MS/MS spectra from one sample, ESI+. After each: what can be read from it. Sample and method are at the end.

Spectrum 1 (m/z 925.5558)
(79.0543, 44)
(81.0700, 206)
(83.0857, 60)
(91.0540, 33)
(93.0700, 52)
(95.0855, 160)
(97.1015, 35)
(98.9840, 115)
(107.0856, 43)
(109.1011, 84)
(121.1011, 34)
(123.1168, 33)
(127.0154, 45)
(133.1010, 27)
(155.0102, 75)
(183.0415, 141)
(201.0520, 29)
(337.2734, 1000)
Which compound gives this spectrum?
[2M+H]+ of C23H43O7P; a weak lead is CCCCCC=CCC=CCCCCCCCC(=O)OCC(O)COP(=O)(O)OCC or something close to it. Class: Glycerophospholipids. Another ion of the same compound would help confirm this. Confidence 0.51. RT 6.0 min.
Peak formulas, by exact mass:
79.0543 C6H7+
81.0700 C6H9+
83.0857 C6H11+
93.0700 C7H9+
95.0855 C7H11+
98.9840 H4O4P+
107.0856 C8H11+
109.1011 C8H13+
127.0154 C2H8O4P+
155.0102 C3H8O5P+
183.0415 C5H12O5P+
337.2734 C21H37O3+

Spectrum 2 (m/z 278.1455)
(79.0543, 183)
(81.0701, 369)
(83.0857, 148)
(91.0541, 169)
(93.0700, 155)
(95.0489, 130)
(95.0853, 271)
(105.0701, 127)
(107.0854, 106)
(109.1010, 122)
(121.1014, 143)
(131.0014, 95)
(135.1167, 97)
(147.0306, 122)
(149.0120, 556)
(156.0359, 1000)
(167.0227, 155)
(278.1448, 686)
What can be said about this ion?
Low-mass fragments fit 109.1010 C8H13+, 107.0854 C8H11+, 95.0853 C7H11+, 95.0489 C6H7O+, 91.0541 C7H7+. RT 5.5 min.

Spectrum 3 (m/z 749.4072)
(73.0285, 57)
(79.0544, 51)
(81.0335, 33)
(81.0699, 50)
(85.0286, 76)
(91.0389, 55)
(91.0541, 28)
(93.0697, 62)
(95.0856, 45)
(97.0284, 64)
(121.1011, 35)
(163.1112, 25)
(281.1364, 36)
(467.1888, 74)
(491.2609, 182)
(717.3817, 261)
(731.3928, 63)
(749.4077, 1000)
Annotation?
Ion formula probably C38H62NaO13+. Confidence 0.53. RT 6.3 min.
Peak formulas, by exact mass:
73.0285 C3H5O2+
79.0544 C6H7+
81.0335 C5H5O+
81.0699 C6H9+
85.0286 C4H5O2+
91.0389 C3H7O3+
91.0541 C7H7+
93.0697 C7H9+
95.0856 C7H11+
97.0284 C5H5O2+
163.1112 C11H15O+
281.1364 C13H22NaO5+
467.1888 C21H32NaO10+
491.2609 C25H40NaO8+
717.3817 C37H58NaO12+ (loss of CH4O)
749.4077 C38H62NaO13+ (precursor)

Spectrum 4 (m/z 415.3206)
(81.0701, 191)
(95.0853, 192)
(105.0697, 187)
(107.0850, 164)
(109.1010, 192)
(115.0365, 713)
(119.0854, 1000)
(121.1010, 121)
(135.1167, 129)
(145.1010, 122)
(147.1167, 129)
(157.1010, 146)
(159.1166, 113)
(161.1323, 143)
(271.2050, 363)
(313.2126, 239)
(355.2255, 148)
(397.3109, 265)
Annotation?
Ion C27H43O3+, likely [M+H]+ of C27H42O3; structure open. Confidence 0.82. RT 5.6 min.
Candidates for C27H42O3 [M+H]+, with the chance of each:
CC1CCC2(OC1)OC1CC3C4CCC5CCCCC5(C)C4C(=O)CC3(C)C1C2C (9%)
Smilagenone, CC1CCC2(OC1)OC1CC3C4CCC5CC(=O)CCC5(C)C4CCC3(C)C1C2C (9%)
CC1CCC2(OC1)OC1C(=O)C3C4CCC5CCCCC5(C)C4CCC3(C)C1C2C (6%)
something else (76%)
Peak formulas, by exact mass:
81.0701 C6H9+
95.0853 C7H11+
105.0697 C8H9+
107.0850 C8H11+
109.1010 C8H13+
119.0854 C9H11+
145.1010 C11H13+
157.1010 C12H13+
159.1166 C12H15+
161.1323 C12H17+
271.2050 C19H27O+ (loss of C8H16O2)
397.3109 C27H41O2+ (loss of H2O)

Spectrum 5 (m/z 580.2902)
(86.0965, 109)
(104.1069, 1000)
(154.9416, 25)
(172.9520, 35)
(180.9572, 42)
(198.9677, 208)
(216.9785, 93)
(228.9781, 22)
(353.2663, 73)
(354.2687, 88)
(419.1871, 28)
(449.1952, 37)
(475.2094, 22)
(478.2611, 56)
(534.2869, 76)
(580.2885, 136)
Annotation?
Low-mass fragments fit 104.1069 C5H14NO+, 86.0965 C5H12N+. RT 5.3 min.

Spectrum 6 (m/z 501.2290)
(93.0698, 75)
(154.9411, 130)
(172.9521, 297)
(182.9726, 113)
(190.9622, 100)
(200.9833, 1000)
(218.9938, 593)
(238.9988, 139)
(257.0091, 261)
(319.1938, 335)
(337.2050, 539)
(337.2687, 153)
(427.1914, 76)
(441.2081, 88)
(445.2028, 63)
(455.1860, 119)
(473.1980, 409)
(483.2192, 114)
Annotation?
Losses from the precursor: H2O to 483.2192, C2H4 to 473.1980, C2H6O to 455.1860. Low-mass fragments fit 93.0698 C7H9+. RT 6.1 min.

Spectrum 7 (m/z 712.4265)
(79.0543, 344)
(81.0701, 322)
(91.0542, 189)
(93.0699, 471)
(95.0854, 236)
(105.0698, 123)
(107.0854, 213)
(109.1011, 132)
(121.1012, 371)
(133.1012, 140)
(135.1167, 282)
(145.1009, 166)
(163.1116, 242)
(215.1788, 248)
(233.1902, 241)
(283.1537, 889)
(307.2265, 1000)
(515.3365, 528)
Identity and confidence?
Ion C37H62NO12+, likely [M+NH4]+ of C37H58O12; structure open. Confidence 0.85. RT 6.2 min.
Peak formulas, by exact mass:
79.0543 C6H7+
81.0701 C6H9+
91.0542 C7H7+
93.0699 C7H9+
95.0854 C7H11+
105.0698 C8H9+
107.0854 C8H11+
109.1011 C8H13+
145.1009 C11H13+
163.1116 C11H15O+
215.1788 C16H23+
233.1902 C16H25O+
283.1537 C15H23O5+
307.2265 C19H31O3+
515.3365 C31H47O6+ (loss of C6H15NO6)

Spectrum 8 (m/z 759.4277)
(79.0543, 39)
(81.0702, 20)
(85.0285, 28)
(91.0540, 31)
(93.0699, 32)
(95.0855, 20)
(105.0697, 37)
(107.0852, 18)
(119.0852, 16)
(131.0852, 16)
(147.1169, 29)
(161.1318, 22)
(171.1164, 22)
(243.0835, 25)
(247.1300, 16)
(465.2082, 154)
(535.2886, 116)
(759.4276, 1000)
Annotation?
Ion C40H64NaO12+, likely [M+Na]+ of C40H64O12; structure open. Confidence 0.73. RT 6.0 min.
Peak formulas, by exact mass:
79.0543 C6H7+
81.0702 C6H9+
85.0285 C4H5O2+
91.0540 C7H7+
93.0699 C7H9+
95.0855 C7H11+
105.0697 C8H9+
107.0852 C8H11+
119.0852 C9H11+
131.0852 C10H11+
161.1318 C12H17+
171.1164 C13H15+
243.0835 C9H16NaO6+
247.1300 C13H20NaO3+
465.2082 C22H34NaO9+
759.4276 C40H64NaO12+ (precursor)

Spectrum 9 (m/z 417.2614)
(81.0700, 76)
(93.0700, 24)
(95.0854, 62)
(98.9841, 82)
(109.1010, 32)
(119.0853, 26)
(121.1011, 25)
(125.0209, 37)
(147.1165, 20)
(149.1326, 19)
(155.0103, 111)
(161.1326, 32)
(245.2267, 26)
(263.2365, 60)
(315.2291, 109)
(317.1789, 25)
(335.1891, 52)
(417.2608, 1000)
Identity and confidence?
Tentative formulas, best first: C23H38NaO5+ (90% of fragment height). Low-mass fragments fit 161.1326 C12H17+, 149.1326 C11H17+, 119.0853 C9H11+, 109.1010 C8H13+, 95.0854 C7H11+, 93.0700 C7H9+, 81.0700 C6H9+. RT 5.5 min.

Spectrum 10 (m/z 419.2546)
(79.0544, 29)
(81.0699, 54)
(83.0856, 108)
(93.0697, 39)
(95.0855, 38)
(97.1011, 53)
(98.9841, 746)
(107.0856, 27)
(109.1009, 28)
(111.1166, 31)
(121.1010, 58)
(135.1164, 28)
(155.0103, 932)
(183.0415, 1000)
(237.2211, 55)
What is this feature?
Tentative formulas, best first: C21H40O6P+ (96% of fragment height). Low-mass fragments fit 97.1011 C7H13+, 83.0856 C6H11+, 81.0699 C6H9+. RT 6.3 min.

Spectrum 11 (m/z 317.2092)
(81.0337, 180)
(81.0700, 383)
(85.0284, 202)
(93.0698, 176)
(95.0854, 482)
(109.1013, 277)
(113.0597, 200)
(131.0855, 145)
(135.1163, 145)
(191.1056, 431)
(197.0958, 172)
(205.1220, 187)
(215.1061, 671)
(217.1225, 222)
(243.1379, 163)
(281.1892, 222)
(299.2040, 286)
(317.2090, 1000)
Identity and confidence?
Low-mass fragments fit 131.0855 C10H11+, 113.0597 C6H9O2+, 109.1013 C8H13+, 95.0854 C7H11+, 93.0698 C7H9+, 85.0284 C4H5O2+, 81.0700 C6H9+, 81.0337 C5H5O+. RT 5.3 min.

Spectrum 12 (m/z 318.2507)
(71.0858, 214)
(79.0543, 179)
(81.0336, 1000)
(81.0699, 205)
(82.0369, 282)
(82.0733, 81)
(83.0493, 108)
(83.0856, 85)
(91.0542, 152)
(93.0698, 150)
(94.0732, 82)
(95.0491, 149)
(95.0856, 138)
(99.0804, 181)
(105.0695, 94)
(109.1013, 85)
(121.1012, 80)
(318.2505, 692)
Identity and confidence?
The ion is C21H33O2+. The selected precursor is its M+1 isotope peak. Confidence 0.97. RT 6.1 min.

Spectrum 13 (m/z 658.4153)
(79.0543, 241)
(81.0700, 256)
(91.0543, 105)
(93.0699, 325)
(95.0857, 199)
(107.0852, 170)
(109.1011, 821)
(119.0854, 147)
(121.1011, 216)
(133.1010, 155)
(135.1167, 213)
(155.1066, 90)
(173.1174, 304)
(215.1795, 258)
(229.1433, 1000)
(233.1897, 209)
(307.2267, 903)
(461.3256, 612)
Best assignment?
Ion C34H60NO11+, likely [M+NH4]+ of C34H56O11; structure open. Confidence 0.83. RT 6.1 min.
Peak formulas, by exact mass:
79.0543 C6H7+
81.0700 C6H9+
91.0543 C7H7+
93.0699 C7H9+
95.0857 C7H11+
107.0852 C8H11+
109.1011 C8H13+
119.0854 C9H11+
155.1066 C9H15O2+
173.1174 C9H17O3+
215.1795 C16H23+
229.1433 C12H21O4+
233.1897 C16H25O+
307.2267 C19H31O3+
461.3256 C28H45O5+ (loss of C6H15NO6)

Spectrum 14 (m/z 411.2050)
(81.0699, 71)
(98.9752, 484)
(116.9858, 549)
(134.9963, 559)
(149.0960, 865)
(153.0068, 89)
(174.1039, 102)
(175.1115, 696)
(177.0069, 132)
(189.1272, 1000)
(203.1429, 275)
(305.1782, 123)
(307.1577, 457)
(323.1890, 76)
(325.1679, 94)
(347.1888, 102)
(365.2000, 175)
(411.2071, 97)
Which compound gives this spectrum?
Losses from the precursor: CH2O2 to 365.2000, CH2O2 + H2O to 347.1888. Low-mass fragments fit 149.0960 C10H13O+, 81.0699 C6H9+. RT 5.3 min.

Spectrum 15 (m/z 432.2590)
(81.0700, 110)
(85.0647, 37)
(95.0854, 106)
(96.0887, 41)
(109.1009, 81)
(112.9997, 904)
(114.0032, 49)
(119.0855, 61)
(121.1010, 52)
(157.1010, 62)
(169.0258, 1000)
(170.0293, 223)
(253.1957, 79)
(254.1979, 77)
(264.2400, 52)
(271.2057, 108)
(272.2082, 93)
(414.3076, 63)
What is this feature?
Low-mass fragments fit 157.1010 C12H13+, 119.0855 C9H11+, 109.1009 C8H13+, 95.0854 C7H11+, 81.0700 C6H9+. RT 5.8 min.

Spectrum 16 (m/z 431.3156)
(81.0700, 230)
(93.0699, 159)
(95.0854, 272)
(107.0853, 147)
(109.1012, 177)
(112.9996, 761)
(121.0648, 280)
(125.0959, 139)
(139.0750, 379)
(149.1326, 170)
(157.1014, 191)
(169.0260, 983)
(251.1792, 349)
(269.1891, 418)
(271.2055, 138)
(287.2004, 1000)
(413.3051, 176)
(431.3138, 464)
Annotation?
[M+H]+ of C27H42O4; probably Ruscogenin, CC1CCC2(OC1)OC1CC3C4CC=C5CC(O)CC(O)C5(C)C4CCC3(C)C1C2C or a near isomer. Confidence 0.80. RT 6.2 min.
Candidates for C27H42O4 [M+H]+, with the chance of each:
Ruscogenin, CC1CCC2(OC1)OC1CC3C4CC=C5CC(O)CC(O)C5(C)C4CCC3(C)C1C2C (21%)
Yuccagenin, CC1CCC2(OC1)OC1CC3C4CC=C5CC(O)C(O)CC5(C)C4CCC3(C)C1C2C (12%)
something else (67%)
Peak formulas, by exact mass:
81.0700 C6H9+
93.0699 C7H9+
95.0854 C7H11+
107.0853 C8H11+
109.1012 C8H13+
121.0648 C8H9O+
125.0959 C8H13O+
139.0750 C8H11O2+
149.1326 C11H17+
157.1014 C12H13+
269.1891 C19H25O+ (loss of C8H18O3)
271.2055 C19H27O+ (loss of C8H16O3)
287.2004 C19H27O2+ (loss of C8H16O2)
413.3051 C27H41O3+ (loss of H2O)
431.3138 C27H43O4+ (precursor)

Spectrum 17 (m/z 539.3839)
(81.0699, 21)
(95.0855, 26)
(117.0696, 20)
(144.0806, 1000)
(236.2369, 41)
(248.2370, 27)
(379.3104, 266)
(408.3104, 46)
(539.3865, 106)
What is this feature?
Ion C33H51N2O4+, likely [M+H]+ of C33H50N2O4; structure open. Confidence 0.88. RT 5.7 min.
Peak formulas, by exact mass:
144.0806 C10H10N+
236.2369 C16H30N+
379.3104 C26H39N2+ (loss of C7H12O4)
408.3104 C24H42NO4+ (loss of C9H9N)
539.3865 C33H51N2O4+ (precursor)

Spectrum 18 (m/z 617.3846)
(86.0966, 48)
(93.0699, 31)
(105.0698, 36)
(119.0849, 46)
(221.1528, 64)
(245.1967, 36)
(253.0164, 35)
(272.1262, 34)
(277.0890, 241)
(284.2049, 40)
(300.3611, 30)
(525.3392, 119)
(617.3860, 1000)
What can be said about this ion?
Tentative formulas, best first: C40H49N4O2+ (87% of fragment height). Low-mass fragments fit 119.0849 C9H11+, 105.0698 C8H9+, 93.0699 C7H9+, 86.0966 C5H12N+. RT 5.6 min.

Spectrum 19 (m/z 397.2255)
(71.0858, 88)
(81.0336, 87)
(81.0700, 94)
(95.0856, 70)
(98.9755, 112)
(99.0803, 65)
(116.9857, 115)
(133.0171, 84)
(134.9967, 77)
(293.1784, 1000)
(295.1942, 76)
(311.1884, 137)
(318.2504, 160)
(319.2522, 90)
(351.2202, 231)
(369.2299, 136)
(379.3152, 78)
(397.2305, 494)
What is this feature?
Losses from the precursor: CO to 369.2299, CH2O2 to 351.2202. Low-mass fragments fit 99.0803 C6H11O+, 95.0856 C7H11+, 81.0700 C6H9+, 81.0336 C5H5O+, 71.0858 C5H11+. RT 6.0 min.

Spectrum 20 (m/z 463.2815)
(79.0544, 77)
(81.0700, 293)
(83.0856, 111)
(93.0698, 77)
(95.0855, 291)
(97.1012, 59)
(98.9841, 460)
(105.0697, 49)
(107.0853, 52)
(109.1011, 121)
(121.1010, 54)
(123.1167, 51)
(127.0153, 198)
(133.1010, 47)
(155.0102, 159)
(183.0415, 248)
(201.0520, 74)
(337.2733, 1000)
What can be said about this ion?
[M+H]+ of C23H43O7P; a weak lead is CCCCCC=CCC=CCCCCCCCC(=O)OCC(O)COP(=O)(O)OCC or something close to it. Class: Glycerophospholipids. Confidence 0.52. RT 6.0 min.
Candidates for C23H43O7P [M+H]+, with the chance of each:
CCCCCC=CCC=CCCCCCCCC(=O)OCC(O)COP(=O)(O)OCC (35%)
CCCCCC=CCC=CCCCCCCCC(=O)OC(CO)COP(=O)(O)OCC (in silico) (3%)
something else (62%)
Peak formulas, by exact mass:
79.0544 C6H7+
81.0700 C6H9+
83.0856 C6H11+
93.0698 C7H9+
95.0855 C7H11+
97.1012 C7H13+
98.9841 H4O4P+
105.0697 C8H9+
107.0853 C8H11+
109.1011 C8H13+
127.0153 C2H8O4P+
155.0102 C3H8O5P+
183.0415 C5H12O5P+
201.0520 C5H14O6P+
337.2733 C21H37O3+ (loss of C2H7O4P)

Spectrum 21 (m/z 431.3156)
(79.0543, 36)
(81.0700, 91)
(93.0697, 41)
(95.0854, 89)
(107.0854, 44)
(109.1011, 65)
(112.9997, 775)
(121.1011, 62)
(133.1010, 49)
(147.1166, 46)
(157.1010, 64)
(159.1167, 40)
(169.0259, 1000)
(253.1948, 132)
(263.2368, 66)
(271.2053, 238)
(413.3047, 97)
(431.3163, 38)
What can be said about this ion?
Ion formula probably C27H43O4+. Much of the strong signal is not assigned to this ion. RT 5.9 min.

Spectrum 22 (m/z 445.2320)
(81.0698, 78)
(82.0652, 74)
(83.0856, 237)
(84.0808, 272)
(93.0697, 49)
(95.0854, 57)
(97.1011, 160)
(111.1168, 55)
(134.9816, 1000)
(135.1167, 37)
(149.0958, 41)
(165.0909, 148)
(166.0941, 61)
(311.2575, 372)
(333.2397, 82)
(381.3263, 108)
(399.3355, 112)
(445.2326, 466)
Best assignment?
Low-mass fragments fit 165.0909 C10H13O2+, 111.1168 C8H15+, 97.1011 C7H13+, 95.0854 C7H11+, 84.0808 C5H10N+, 83.0856 C6H11+, 82.0652 C5H8N+, 81.0698 C6H9+. RT 5.7 min.

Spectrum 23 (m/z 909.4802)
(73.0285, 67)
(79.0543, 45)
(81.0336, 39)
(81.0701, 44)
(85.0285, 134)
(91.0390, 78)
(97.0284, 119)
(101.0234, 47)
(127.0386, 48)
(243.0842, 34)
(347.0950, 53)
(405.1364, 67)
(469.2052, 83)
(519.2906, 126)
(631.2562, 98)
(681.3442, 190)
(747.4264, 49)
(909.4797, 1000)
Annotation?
Ion C45H74NaO17+, likely [M+Na]+ of C45H74O17; structure open. Confidence 0.78. RT 5.3 min.
Peak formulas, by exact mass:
73.0285 C3H5O2+
79.0543 C6H7+
81.0336 C5H5O+
81.0701 C6H9+
85.0285 C4H5O2+
91.0390 C3H7O3+
97.0284 C5H5O2+
101.0234 C4H5O3+
127.0386 C6H7O3+
243.0842 C9H16NaO6+
347.0950 C12H20NaO10+
405.1364 C15H26NaO11+
519.2906 C27H44NaO8+
631.2562 C27H44NaO15+
681.3442 C33H54NaO13+
747.4264 C39H64NaO12+ (loss of C6H10O5)
909.4797 C45H74NaO17+ (precursor)

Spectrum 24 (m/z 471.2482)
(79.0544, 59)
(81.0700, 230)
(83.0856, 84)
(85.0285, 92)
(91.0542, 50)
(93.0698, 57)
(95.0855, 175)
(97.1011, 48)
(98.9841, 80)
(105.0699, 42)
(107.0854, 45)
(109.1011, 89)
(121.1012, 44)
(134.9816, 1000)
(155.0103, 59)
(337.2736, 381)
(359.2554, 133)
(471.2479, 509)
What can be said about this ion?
[M+Na]+ of C22H41O7P; a weak lead is CCCCCC=CCC=CCCCCCCCC(=O)OCC(O)COP(=O)(O)OC or something close to it. Class: Glycerophospholipids. Confidence 0.52. RT 5.6 min.
Candidates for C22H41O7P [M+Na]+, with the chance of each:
CCCCCC=CCC=CCCCCCCCC(=O)OCC(O)COP(=O)(O)OC (26%)
CCCCCC=CCC=CCCCCCCCC(=O)OC(CO)COP(=O)(O)OC (in silico) (6%)
something else (68%)
Peak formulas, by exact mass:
79.0544 C6H7+
81.0700 C6H9+
83.0856 C6H11+
85.0285 C4H5O2+
91.0542 C7H7+
93.0698 C7H9+
95.0855 C7H11+
97.1011 C7H13+
105.0699 C8H9+
107.0854 C8H11+
109.1011 C8H13+
134.9816 CH5NaO4P+
337.2736 C21H37O3+ (loss of CH4NaO4P)
359.2554 C21H36NaO3+ (loss of CH5O4P)
471.2479 C22H41NaO7P+ (precursor)

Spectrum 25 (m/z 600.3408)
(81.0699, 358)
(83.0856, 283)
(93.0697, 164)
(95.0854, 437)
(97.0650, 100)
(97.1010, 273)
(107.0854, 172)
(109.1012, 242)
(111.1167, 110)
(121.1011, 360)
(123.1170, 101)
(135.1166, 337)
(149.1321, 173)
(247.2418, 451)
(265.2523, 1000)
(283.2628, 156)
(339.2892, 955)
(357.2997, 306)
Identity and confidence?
A weak lead: SQMG 18:1, C27H50O11S, [M+NH4]+. Confidence 0.57. RT 5.4 min.
Peak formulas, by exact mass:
81.0699 C6H9+
83.0856 C6H11+
93.0697 C7H9+
95.0854 C7H11+
97.0650 C6H9O+
97.1010 C7H13+
107.0854 C8H11+
109.1012 C8H13+
111.1167 C8H15+
149.1321 C11H17+
247.2418 C18H31+
265.2523 C18H33O+
283.2628 C18H35O2+
339.2892 C21H39O3+
357.2997 C21H41O4+

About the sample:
Organisms in the study include: Homo sapiens, Solanum lycopersicum
MS platform: Q Exactive
Sample metadata: material: mixture of extracts; method: C18-RTshift chromatography, positive mode, Q Exactive; extract: 70/30 methanol/water, SPE; group: mixture percent fecal 1_fecal 2_tomato_serum: 25_0_75_0
Project: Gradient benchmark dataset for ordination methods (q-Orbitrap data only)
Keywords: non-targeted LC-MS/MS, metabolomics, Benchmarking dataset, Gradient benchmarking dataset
